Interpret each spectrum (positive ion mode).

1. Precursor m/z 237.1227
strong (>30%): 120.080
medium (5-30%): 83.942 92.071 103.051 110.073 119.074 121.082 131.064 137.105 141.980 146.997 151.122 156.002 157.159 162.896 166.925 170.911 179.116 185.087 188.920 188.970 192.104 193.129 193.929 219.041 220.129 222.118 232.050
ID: Precursor loses C3H2O3 to 151.122. Tentative composition C12H17N2O3+. Retention 0.7 min.

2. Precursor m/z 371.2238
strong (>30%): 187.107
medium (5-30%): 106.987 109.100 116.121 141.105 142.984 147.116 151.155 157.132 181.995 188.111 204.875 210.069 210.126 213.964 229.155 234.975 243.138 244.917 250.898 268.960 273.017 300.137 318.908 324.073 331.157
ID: By mass alone: 147.116 C11H15+, 109.100 C8H13+. Retention 1.6 min.

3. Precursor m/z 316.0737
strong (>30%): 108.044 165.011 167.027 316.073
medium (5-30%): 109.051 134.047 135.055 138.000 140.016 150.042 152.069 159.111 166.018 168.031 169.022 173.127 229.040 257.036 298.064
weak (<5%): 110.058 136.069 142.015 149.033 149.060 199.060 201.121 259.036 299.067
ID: Precursor loses H2O to 298.064. Ion C15H14N3O3S+, likely [M+H]+ of C15H13N3O3S; structure open. Retention 2.3 min.

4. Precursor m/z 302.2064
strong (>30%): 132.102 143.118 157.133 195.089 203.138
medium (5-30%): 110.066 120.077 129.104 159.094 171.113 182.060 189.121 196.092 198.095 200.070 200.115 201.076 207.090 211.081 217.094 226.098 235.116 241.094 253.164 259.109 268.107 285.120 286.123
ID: Tentative composition C14H28N3O4+. Retention 2.4 min.

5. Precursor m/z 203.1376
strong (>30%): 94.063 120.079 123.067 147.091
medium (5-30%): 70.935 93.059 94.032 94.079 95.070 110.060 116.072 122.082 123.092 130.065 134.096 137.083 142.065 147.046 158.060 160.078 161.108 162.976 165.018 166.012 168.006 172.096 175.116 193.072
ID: Precursor loses CH5N to 172.096. Retention 2.4 min.

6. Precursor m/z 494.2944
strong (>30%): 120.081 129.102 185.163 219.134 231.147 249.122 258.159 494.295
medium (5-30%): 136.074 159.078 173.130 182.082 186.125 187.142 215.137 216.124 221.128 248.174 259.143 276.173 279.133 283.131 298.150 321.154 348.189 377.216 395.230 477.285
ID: Tentative composition C24H40N5O6+. Retention 2.4 min.

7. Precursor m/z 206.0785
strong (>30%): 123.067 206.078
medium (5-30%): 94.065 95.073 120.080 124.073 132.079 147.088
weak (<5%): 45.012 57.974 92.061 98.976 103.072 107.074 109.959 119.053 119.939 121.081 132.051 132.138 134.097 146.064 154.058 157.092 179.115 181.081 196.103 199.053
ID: Precursor loses C2H2O3 to 132.079. By mass alone: 134.097 C9H12N+, 120.080 C8H10N+, 94.065 C6H8N+. Retention 2.4 min.

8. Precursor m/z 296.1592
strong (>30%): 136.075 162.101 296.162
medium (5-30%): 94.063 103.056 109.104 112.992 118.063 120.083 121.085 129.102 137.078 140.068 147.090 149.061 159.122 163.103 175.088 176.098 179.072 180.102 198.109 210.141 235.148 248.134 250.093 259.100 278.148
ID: Precursor loses H2O to 278.148. Ion formula C14H22N3O4+; adduct and structure open. A better scan would help confirm this. Retention 2.4 min.

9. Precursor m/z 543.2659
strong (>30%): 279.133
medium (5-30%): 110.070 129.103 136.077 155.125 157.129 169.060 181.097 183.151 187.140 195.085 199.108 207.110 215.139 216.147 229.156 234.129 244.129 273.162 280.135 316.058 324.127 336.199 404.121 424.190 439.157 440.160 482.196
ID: By mass alone: 169.060 C7H9N2O3+, 129.103 C6H13N2O+. Retention 2.5 min.

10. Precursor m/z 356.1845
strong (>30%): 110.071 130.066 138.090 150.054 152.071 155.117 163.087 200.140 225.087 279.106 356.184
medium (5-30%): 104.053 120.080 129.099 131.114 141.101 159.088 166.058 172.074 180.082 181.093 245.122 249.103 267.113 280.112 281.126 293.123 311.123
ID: Tentative composition C21H26NO4+. Much of the strong signal is not assigned to this ion. Retention 2.5 min.

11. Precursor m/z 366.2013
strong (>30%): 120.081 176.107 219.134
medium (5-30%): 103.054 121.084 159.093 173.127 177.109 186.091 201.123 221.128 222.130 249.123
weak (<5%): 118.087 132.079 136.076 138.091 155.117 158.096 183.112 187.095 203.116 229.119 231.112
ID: Tentatively Phe-Thr-Val, CC(C)C(NC(=O)C(NC(=O)C(N)Cc1ccccc1)C(C)O)C(=O)O or a related isomer (C18H27N3O5, [M+H]+). Retention 2.5 min.
Candidates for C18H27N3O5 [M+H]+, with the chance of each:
Phe-Thr-Val, CC(C)C(NC(=O)C(NC(=O)C(N)Cc1ccccc1)C(C)O)C(=O)O: 66%
other: 34%

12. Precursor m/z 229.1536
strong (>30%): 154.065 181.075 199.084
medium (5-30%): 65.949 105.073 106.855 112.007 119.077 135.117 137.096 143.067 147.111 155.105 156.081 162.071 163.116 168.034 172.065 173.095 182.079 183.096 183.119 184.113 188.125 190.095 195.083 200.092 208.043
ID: By mass alone: 137.096 C9H13O+. Retention 2.6 min.

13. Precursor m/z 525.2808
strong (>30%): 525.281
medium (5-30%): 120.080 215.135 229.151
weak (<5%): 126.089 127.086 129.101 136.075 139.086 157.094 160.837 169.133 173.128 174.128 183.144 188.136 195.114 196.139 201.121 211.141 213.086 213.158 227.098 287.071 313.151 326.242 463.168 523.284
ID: By mass alone: 174.128 C12H16N+, 120.080 C8H10N+. Possible markers: 120.080 (phenylalanine immonium). Retention 2.6 min.

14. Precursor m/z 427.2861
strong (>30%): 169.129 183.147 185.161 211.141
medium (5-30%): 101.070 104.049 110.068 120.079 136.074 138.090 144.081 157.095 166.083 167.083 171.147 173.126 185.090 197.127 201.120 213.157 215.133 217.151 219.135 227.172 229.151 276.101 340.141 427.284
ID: By mass alone: 144.081 C10H10N+, 104.049 C7H6N+, 101.070 C4H9N2O+. Retention 2.6 min.

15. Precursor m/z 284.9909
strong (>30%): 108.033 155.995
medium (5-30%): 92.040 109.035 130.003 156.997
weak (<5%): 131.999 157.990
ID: Ranked ion formulas (unconfirmed): C5H12NaO8P2+ (score 0.24, explains 66%). Retention 2.7 min.

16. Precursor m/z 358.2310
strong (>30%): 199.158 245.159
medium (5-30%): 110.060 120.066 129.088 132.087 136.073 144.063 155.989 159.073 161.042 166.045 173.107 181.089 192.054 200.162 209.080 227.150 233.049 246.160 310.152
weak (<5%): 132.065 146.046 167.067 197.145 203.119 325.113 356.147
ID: By mass alone: 120.066 C4H10NO3+, 110.060 C6H8NO+. Retention 2.7 min.

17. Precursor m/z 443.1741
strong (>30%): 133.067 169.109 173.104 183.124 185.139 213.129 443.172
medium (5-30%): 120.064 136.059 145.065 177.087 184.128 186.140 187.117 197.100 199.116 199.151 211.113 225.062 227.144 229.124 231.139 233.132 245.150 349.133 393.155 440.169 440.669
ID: Ranked ion formulas (unconfirmed): C22H27N4O4S+ (score 0.23, explains 84%). Retention 2.7 min.

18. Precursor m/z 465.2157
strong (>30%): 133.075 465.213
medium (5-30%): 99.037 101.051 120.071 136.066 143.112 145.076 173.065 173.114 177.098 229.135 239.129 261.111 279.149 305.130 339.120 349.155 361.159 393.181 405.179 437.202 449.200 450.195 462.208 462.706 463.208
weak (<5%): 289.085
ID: By mass alone: 145.076 C9H9N2+, 133.075 C8H9N2+. Retention 2.8 min.

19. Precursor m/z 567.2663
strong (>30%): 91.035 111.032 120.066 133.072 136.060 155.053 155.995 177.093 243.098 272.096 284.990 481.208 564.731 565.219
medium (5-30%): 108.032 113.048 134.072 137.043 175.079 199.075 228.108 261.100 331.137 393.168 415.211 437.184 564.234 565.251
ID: By mass alone: 120.066 C4H10NO3+. Retention 2.8 min.

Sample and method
Species: Homo sapiens
Acquired on: maXis
Preparation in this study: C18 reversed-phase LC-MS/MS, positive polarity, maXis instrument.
Clinical group: inflammatory bowel disease
Method: C18 LC-MS/MS, positive mode, maXis
Material: stool
Study: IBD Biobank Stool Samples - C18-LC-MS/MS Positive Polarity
Tags: Human, IBD, Stool
